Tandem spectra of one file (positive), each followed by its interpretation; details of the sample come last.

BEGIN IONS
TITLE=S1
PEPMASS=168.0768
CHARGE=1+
95.0610 999 C5H7N2+ (C2H3NO2 lost)
168.0770 987 precursor
124.0873 139 C6H10N3+ (CO2 lost)
END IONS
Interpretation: Likely Spinacine, O=C(O)C1Cc2[nH]cnc2CN1 (C7H9N3O2, [M+H]+). Likely class: Carboxylic acids and derivatives. Confidence 0.86. Eluted at 400 s. Energy setting: 35.
Chance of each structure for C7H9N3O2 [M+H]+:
  Spinacine, O=C(O)C1Cc2[nH]cnc2CN1: 0.86
  something else: 0.14

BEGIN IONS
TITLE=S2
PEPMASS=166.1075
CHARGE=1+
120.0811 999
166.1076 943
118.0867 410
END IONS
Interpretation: Ion formula probably C6H16NO4+. This spectrum alone may not be enough to confirm it. Eluted at 299 s. Energy setting: 35.

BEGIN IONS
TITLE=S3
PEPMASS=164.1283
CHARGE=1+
164.1284 999 precursor
120.1021 138 C5H14NO2+ (C2H4O lost)
102.0919 74 C5H12NO+ (C2H6O2 lost)
118.0351 49
100.0250 48
101.1340 11
59.0208 9
END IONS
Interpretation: Tentatively tris(2-hydroxyethyl)-methylazanium, C[N+](CCO)(CCO)CCO or a related isomer (C7H18NO3, [M]+). Likely class: Organonitrogen compounds. Confidence 0.52. Eluted at 639 s. Energy setting: 35.
Chance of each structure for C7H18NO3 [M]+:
  tris(2-hydroxyethyl)-methylazanium, C[N+](CCO)(CCO)CCO: 0.42
  something else: 0.58

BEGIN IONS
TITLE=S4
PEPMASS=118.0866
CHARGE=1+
74.0607 999 C3H8NO+ (C2H4O lost)
102.0557 315 C4H8NO2+ (CH4 lost)
99.9268 166
105.5261 162
53.7993 157
68.3177 147
98.2872 136
55.7633 136
86.1347 130
71.5914 124
END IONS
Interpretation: Composition C5H12NO2+; not identified further. Confidence 0.99. Eluted at 499 s. Energy setting: 35.

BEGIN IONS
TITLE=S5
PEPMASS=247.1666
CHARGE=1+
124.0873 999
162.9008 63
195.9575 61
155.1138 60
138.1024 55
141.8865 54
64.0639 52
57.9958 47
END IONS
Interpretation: The ion at 124.0873 would be the monomer if this is a proton-bound dimer. Fragments with one fitting formula: 138.1024 C7H12N3+, 124.0873 C6H10N3+. Candidate ion formulas, none certain: C12H19N6+ (47% of fragment height). Eluted at 1020 s. Energy setting: 35.

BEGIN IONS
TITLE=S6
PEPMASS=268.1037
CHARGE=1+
152.0571 999 C5H6N5O+ (C5H8O3 lost)
153.0611 812
136.0625 651 C5H6N5+ (C5H8O4 lost)
250.1093 375
116.0712 231 C5H10NO2+ (C5H4N4O2 lost)
86.0025 206
57.9866 167
END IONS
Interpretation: Ion formula probably C10H14N5O4+. Confidence 0.81. Eluted at 346 s. Energy setting: 35.
Chance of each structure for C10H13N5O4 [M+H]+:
  Nc1nc(=O)c2ncn(C3OC(CO)CC3O)c2[nH]1: 0.11
  2'-Deoxyguanosine, N=c1nc(O)c2ncn(C3CC(O)C(CO)O3)c2[nH]1: 0.04
  something else: 0.85

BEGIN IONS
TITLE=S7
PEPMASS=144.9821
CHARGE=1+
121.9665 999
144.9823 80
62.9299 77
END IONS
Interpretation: Reads as inorganic or metal-containing ion. Confidence 0.80. Eluted at 365 s. Energy setting: 35.

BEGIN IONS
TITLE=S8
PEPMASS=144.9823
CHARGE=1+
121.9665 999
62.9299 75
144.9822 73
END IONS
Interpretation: Reads as inorganic or metal-containing ion. Confidence 0.80. Eluted at 549 s. Energy setting: 35.

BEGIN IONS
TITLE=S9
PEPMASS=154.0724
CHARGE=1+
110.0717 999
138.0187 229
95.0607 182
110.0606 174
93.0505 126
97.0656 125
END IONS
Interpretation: Ion formula probably C5H8N5O+. The spectrum may be mixed. Eluted at 315 s. Energy setting: 35.

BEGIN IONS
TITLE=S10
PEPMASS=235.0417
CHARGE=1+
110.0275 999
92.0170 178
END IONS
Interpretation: Candidate ion formulas, none certain: C6H12N4O2PS+ (94% of fragment height). Eluted at 458 s. Energy setting: 35.

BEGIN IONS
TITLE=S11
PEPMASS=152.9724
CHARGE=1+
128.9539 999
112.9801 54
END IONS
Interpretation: Reads as inorganic or metal-containing ion. Confidence 0.65. Eluted at 1003 s. Energy setting: 35.

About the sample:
Source: Mus musculus
MS platform: Thermo Q Exactive Orbitrap
Genotype: Akita diabetic dam
Time: embryonic day 10
Treatment: 13C-glucose infusion of dam for 3 hours
Material: fetal heart
Health: diabetic pregnancy (hyperglycemic)
This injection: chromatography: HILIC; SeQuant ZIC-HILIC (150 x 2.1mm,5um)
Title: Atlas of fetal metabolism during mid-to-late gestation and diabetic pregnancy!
